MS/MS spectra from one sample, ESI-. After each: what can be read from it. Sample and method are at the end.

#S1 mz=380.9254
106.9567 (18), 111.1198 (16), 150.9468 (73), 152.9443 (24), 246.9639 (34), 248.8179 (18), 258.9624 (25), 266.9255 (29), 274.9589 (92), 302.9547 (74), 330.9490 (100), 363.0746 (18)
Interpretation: Likely inorganic or metal-containing ion.

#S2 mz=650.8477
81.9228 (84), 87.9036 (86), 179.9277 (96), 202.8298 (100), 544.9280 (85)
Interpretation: Likely inorganic or metal-containing ion.

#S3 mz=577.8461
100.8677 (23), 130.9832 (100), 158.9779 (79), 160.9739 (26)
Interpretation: Likely inorganic or metal-containing ion.

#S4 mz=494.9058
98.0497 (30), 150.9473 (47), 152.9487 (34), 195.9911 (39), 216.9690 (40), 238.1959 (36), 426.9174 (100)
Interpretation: Likely inorganic or metal-containing ion.

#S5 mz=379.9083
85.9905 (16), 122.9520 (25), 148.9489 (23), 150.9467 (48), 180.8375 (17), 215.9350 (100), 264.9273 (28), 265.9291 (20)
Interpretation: Likely inorganic or metal-containing ion.

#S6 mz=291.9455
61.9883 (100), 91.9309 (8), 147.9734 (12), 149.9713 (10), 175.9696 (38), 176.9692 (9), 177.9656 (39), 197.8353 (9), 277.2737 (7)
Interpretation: Likely inorganic or metal-containing ion.

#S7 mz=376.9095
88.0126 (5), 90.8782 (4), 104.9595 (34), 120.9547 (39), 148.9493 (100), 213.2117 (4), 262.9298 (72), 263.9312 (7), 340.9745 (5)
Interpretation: Likely inorganic or metal-containing ion.

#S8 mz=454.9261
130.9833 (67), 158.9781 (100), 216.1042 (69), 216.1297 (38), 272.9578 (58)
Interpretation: Likely inorganic or metal-containing ion.
